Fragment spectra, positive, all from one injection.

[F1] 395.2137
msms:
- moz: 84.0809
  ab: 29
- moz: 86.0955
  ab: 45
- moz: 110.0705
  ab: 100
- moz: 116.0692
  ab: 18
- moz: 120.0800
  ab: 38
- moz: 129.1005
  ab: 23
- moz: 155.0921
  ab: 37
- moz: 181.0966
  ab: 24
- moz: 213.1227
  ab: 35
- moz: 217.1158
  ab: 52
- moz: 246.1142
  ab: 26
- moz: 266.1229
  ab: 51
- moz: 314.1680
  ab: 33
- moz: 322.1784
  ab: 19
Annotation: Fragments with one fitting formula: 120.0800 C8H10N+, 116.0692 C5H10NO2+, 110.0705 C5H8N3+, 86.0955 C5H12N+, 84.0809 C5H10N+. Possible markers: 120.0800 (phenylalanine immonium), 110.0705 (histidine immonium), 86.0955 (leucine or isoleucine immonium). No formula scored well. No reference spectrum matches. RT = 130 s

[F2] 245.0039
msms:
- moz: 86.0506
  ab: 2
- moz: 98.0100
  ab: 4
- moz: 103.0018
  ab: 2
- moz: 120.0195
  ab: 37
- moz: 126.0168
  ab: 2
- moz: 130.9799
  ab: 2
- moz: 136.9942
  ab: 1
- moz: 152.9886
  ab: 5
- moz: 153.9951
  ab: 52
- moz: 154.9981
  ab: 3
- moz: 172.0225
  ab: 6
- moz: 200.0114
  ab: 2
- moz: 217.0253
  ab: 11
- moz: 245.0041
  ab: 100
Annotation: Formula candidates: C8H9N2O3S2+ (score 0.12, explains 53%). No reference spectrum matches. RT = 153 s

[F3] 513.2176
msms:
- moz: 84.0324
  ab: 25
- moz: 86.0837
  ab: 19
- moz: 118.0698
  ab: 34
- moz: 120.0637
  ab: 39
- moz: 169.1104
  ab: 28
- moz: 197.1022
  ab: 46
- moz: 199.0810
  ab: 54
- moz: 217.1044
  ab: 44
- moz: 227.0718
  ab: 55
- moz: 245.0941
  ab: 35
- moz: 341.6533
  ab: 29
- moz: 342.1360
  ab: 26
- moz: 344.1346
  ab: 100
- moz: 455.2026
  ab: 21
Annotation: No formula scored well. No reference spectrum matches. RT = 164 s

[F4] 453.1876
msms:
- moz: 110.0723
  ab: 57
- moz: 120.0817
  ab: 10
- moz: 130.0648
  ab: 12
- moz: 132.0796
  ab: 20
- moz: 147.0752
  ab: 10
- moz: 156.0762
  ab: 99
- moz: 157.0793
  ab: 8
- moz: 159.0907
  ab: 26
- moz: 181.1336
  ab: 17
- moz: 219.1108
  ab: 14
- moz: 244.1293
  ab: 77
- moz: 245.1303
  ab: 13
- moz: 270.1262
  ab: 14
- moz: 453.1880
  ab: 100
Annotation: Fragment formulas: 159.0907 C10H11N2+, 156.0762 C6H10N3O2+. Ion formula probably C22H25N6O5+. (p = 0.61). RT = 120 s

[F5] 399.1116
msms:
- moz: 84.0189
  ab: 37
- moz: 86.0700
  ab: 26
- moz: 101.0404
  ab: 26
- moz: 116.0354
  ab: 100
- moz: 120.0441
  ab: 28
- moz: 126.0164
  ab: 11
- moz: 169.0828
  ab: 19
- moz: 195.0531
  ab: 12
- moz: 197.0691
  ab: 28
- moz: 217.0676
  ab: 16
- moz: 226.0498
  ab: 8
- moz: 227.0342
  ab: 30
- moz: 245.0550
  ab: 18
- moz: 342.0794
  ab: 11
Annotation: Fragments with one fitting formula: 86.0700 C3H8N3+. Formula candidates: C19H19N4O4S+ (score 0.22, explains 85%). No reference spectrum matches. RT = 161 s

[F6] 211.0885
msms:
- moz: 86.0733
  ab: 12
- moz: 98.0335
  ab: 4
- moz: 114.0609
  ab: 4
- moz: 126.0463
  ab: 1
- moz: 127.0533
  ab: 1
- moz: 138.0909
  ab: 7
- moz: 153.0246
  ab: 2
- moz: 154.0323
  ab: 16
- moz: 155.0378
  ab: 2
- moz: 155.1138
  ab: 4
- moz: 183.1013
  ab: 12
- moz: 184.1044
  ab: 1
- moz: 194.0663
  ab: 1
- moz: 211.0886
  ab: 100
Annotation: Fragments with one fitting formula: 98.0335 C3H4N3O+. No formula scored well. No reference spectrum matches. RT = 144 s

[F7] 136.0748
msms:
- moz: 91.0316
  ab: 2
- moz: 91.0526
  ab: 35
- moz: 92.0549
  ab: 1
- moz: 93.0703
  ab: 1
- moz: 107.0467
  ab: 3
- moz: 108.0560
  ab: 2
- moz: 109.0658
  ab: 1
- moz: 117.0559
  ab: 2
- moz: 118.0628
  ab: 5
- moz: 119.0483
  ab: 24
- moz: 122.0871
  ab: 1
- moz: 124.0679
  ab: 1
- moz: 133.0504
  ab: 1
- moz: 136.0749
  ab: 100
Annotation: Mass differences fit NH3 to 119.0483, H2O to 118.0628, CH3NO to 91.0526. Composition C8H10NO+; not identified further. May be an in-source fragment. RT = 40 s

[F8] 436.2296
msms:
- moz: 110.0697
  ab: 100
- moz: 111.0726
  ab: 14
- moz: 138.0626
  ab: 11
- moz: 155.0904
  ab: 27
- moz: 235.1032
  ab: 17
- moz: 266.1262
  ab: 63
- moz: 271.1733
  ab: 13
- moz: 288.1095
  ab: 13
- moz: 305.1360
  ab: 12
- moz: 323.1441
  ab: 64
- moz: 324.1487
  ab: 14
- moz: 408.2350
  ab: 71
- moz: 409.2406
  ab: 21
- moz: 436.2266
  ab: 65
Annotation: Mass differences fit CO to 408.2350. C19H30N7O5+; most likely C19H29N7O5 as [M+H]+. No structure assigned. A better scan would help confirm this. (p = 0.88). RT = 81 s

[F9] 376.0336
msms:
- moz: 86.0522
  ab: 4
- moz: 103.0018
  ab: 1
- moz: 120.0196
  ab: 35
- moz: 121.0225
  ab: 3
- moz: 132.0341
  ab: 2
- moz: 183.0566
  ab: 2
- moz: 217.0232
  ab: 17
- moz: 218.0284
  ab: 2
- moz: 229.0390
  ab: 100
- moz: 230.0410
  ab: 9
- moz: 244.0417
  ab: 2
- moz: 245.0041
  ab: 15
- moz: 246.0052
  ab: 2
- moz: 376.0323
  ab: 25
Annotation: No formula scored well. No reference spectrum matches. RT = 154 s

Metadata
Study organism: Homo sapiens
Mass spectrometer: maXis
Run details: strain: Streptococcus parasanguinis F0449; medium: tryptic soy broth; extract: SPE, 100% methanol elution; setting: aerobic; method: C18 reverse phase, positive ESI, maXis Impact HD; material: culture supernatant
Study: HMP cultures full set
